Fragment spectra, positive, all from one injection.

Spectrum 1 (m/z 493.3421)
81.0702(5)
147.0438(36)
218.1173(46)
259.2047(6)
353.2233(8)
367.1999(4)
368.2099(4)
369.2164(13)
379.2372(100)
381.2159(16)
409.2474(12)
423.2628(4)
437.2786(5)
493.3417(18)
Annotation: Formula candidates: C31H45N2O3+ (score 0.65, explains 60%). If right, neutral C31H44N2O3, [M+H]+. Under C31H45N2O3+: fragments: 379.2372 C24H31N2O2+, 369.2164 C22H29N2O3+, 353.2233 C22H29N2O2+, 218.1173 C13H16NO2+, 147.0438 C9H7O2+, 81.0702 C6H9+. Eluted at 6.7 min.

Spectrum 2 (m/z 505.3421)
147.0440(1) <C9H7O2+>
177.0542(11) <C10H9O3+>
248.1276(29) <C14H18NO3+>
258.2212(10) <C18H28N+>
505.3413(100) <C32H45N2O3+ (precursor)>
Annotation: Ion formula probably C32H45N2O3+. Eluted at 6.7 min.

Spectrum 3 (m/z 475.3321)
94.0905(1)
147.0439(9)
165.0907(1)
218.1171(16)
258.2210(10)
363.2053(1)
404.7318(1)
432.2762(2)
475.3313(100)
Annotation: Formula candidates: C31H43N2O2+ (score 0.65, explains 82%). If right, neutral C31H42N2O2, [M+H]+. Under C31H43N2O2+: assigned ions: 258.2210 C18H28N+, 218.1171 C13H16NO2+, 165.0907 C10H13O2+, 147.0439 C9H7O2+. Eluted at 6.7 min.

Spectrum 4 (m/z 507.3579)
177.0542(10) <C10H9O3+>
248.1276(11) <C14H18NO3+>
337.7662(3)
395.2320(85) <C24H31N2O3+>
437.2807(3)
507.3570(100) <C32H47N2O3+ (precursor)>
Annotation: Ion formula probably C32H47N2O3+. Eluted at 6.7 min.

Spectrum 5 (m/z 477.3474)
147.0438(8) <C9H7O2+>
218.1171(10) <C13H16NO2+>
260.2373(2) <C18H30N+>
365.2216(31) <C23H29N2O2+>
407.2688(4) <C26H35N2O2+ loss of C5H10>
477.3466(100) <C31H45N2O2+ (precursor)>
Annotation: Ion formula probably C31H45N2O2+. Eluted at 6.7 min.

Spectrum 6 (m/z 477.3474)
147.0437(6) <C9H7O2+>
190.1589(1)
218.1171(12) <C13H16NO2+>
260.2364(2)
365.2216(41) <C23H29N2O2+>
407.2688(7) <C26H35N2O2+ loss of C5H10>
409.2830(1)
477.3466(100) <C31H45N2O2+ (precursor)>
Annotation: Ion formula probably C31H45N2O2+. Eluted at 6.7 min.

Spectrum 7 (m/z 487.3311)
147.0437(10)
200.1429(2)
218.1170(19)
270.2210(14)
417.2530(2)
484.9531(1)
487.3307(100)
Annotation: Formula candidates: C32H43N2O2+ (score 0.81, explains 84%). If right, neutral C32H42N2O2, [M+H]+. Under C32H43N2O2+: fragments: 417.2530 C27H33N2O2+, 270.2210 C19H28N+, 218.1170 C13H16NO2+, 200.1429 C14H18N+, 147.0437 C9H7O2+. Eluted at 6.7 min.

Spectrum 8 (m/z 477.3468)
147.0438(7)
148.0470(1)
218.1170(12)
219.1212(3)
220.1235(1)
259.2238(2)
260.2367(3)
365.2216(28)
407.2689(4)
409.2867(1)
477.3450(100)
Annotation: Formula candidates: C31H45N2O2+ (score 0.53, explains 58%). If right, neutral C31H44N2O2, [M+H]+. Under C31H45N2O2+: peaks explained: 407.2689 C26H35N2O2+, 365.2216 C23H29N2O2+, 260.2367 C18H30N+, 218.1170 C13H16NO2+, 147.0438 C9H7O2+. Eluted at 6.7 min.

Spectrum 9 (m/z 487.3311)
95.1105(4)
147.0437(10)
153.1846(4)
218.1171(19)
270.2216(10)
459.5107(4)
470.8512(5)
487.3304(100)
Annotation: Formula candidates: C32H43N2O2+ (score 0.43, explains 57%). Eluted at 6.7 min.

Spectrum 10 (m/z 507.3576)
177.0543(8) <C10H9O3+>
190.1586(2) <C13H20N+>
248.1275(11) <C14H18NO3+>
260.2365(2)
395.2320(37) <C24H31N2O3+>
437.2795(5) <C27H37N2O3+ loss of C5H10>
507.3572(100) <C32H47N2O3+ (precursor)>
Annotation: Ion formula probably C32H47N2O3+. Eluted at 6.7 min.

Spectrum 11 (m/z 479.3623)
147.0436(5) <C9H7O2+>
218.1171(10) <C13H16NO2+>
367.2371(98) <C23H31N2O2+>
409.2841(11) <C26H37N2O2+ loss of C5H10>
479.3619(100) <C31H47N2O2+ (precursor)>
Annotation: Ion formula probably C31H47N2O2+. Eluted at 6.7 min.

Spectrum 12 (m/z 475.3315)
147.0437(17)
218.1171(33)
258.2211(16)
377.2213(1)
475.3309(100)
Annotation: Formula candidates: C31H43N2O2+ (score 0.85, explains 93%). If right, neutral C31H42N2O2, [M+H]+. Under C31H43N2O2+: fragment formulas: 258.2211 C18H28N+, 218.1171 C13H16NO2+, 147.0437 C9H7O2+. Eluted at 6.7 min.

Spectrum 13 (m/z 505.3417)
145.0275(1)
177.0542(9) <C10H9O3+>
248.1276(19) <C14H18NO3+>
258.2211(11) <C18H28N+>
447.2616(1)
462.2870(1)
505.3415(100) <C32H45N2O3+ (precursor)>
Annotation: Ion formula probably C32H45N2O3+. Eluted at 6.7 min.

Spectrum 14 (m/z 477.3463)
147.0438(13) <C9H7O2+>
218.1171(25) <C13H16NO2+>
260.2368(18) <C18H30N+>
477.3464(100) <C31H45N2O2+ (precursor)>
Annotation: Ion formula probably C31H45N2O2+. Eluted at 6.8 min.

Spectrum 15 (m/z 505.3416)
177.0543(20) <C10H9O3+>
248.1275(35) <C14H18NO3+>
258.2211(18) <C18H28N+>
505.3415(100) <C32H45N2O3+ (precursor)>
Annotation: Ion formula probably C32H45N2O3+. Eluted at 6.8 min.

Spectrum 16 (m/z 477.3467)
72.0812(1)
147.0438(11) <C9H7O2+>
218.1172(23) <C13H16NO2+>
260.2367(15) <C18H30N+>
477.3467(100) <C31H45N2O2+ (precursor)>
Annotation: Ion formula probably C31H45N2O2+. Eluted at 6.8 min.

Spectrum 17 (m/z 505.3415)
177.0543(20) <C10H9O3+>
248.1276(38) <C14H18NO3+>
258.2211(16) <C18H28N+>
505.3415(100) <C32H45N2O3+ (precursor)>
Annotation: Ion formula probably C32H45N2O3+. Eluted at 6.8 min.

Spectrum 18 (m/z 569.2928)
252.0906(7)
277.1788(6)
297.0943(100) <C12H18NaO7+>
299.1101(37) <C12H20NaO7+>
306.3533(6)
369.1207(7)
401.9651(6)
415.1548(11)
417.1689(8)
451.2288(89)
474.9413(6)
478.4381(6)
541.9327(7)
569.2938(38) <C27H46NaO11+ (precursor)>
Annotation: C27H46NaO11+; most likely C27H46O11 as [M+Na]+. No structure assigned. A better scan would help confirm this. Eluted at 6.8 min.

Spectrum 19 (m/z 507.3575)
177.0542(14) <C10H9O3+>
248.1275(24) <C14H18NO3+>
260.2367(17) <C18H30N+>
507.3571(100) <C32H47N2O3+ (precursor)>
Annotation: Ion formula probably C32H47N2O3+. This ion alone may not settle the call. Eluted at 6.8 min.

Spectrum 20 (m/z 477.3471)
147.0438(13) <C9H7O2+>
218.1171(26) <C13H16NO2+>
260.2367(12) <C18H30N+>
365.2219(1) <C23H29N2O2+>
405.2532(2) <C26H33N2O2+ loss of C5H12>
477.3465(100) <C31H45N2O2+ (precursor)>
Annotation: Ion formula probably C31H45N2O2+. Eluted at 6.8 min.

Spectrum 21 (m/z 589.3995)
56.9216(2)
56.9554(2)
147.0433(7) <C9H7O2+>
218.1176(11) <C13H16NO2+>
291.3466(3)
337.7433(3)
337.7780(5)
337.8125(4)
372.2898(13) <C24H38NO2+>
421.3648(2)
431.2734(3)
557.3729(31) <C36H49N2O3+ loss of CH4O>
589.3992(100) <C37H53N2O4+ (precursor)>
Annotation: Ion formula probably C37H53N2O4+. Eluted at 6.8 min.

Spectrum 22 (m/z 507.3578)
145.0279(1)
165.0903(1)
177.0543(12) <C10H9O3+>
248.1015(1)
248.1275(24) <C14H18NO3+>
260.2368(13) <C18H30N+>
395.2331(2) <C24H31N2O3+>
507.3569(100) <C32H47N2O3+ (precursor)>
Annotation: Ion formula probably C32H47N2O3+. This ion alone may not settle the call. Eluted at 6.8 min.

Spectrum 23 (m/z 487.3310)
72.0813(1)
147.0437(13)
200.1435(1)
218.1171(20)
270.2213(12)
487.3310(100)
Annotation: Formula candidates: C32H43N2O2+ (score 0.75, explains 95%). If right, neutral C32H42N2O2, [M+H]+. Under C32H43N2O2+: main product ions: 270.2213 C19H28N+, 218.1171 C13H16NO2+, 147.0437 C9H7O2+, 72.0813 C4H10N+. Eluted at 6.8 min.

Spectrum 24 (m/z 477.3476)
72.0812(1)
147.0437(13) <C9H7O2+>
218.1170(23) <C13H16NO2+>
260.2367(11) <C18H30N+>
365.2211(2)
379.2367(1)
405.2527(7)
419.2685(1)
434.2913(1)
477.3464(100) <C31H45N2O2+ (precursor)>
Annotation: Ion formula probably C31H45N2O2+. Eluted at 6.8 min.

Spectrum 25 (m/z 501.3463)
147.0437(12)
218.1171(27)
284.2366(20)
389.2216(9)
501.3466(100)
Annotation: Formula candidates: C33H45N2O2+ (score 0.42, explains 84%). Eluted at 6.8 min.

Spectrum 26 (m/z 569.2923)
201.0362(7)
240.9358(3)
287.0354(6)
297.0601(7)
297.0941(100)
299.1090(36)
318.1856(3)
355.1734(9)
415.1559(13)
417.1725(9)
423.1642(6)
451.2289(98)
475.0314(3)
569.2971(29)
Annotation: Ion formula probably C27H46NaO11+. A better scan would help confirm this. Eluted at 6.8 min.

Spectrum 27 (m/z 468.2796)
55.0549(55) <C4H7+>
57.0708(14) <C4H9+>
73.0654(86) <C4H9O+>
111.0444(11) <C6H7O2+>
129.1272(100) <C8H17O+>
134.1190(5)
141.0546(4) <C7H9O3+>
162.9003(4)
213.0400(8) <C9H9O6+>
231.0495(21) <C9H11O7+>
249.0605(15) <C9H13O8+>
Annotation: Ion formula probably C21H42NO10+. Eluted at 6.8 min.

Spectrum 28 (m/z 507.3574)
177.0543(15) <C10H9O3+>
248.1276(30) <C14H18NO3+>
260.2367(14) <C18H30N+>
435.2639(1) <C27H35N2O3+ loss of C5H12>
507.3572(100) <C32H47N2O3+ (precursor)>
Annotation: Ion formula probably C32H47N2O3+. This ion alone may not settle the call. Eluted at 6.8 min.

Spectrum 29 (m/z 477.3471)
147.0438(10) <C9H7O2+>
218.1171(9) <C13H16NO2+>
243.2101(2) <C18H27+>
260.2367(3) <C18H30N+>
365.2213(9)
379.2374(3) <C24H31N2O2+ loss of C7H14>
393.2523(2)
405.2527(37) <C26H33N2O2+ loss of C5H12>
407.2688(1)
408.2749(1)
419.2681(3)
434.2921(6) <C28H38N2O2+•>
477.3466(100) <C31H45N2O2+ (precursor)>
Annotation: Ion formula probably C31H45N2O2+. Eluted at 6.8 min.

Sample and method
Species: Citrus limonia
Mass spectrometer: Orbitrap Fusion
This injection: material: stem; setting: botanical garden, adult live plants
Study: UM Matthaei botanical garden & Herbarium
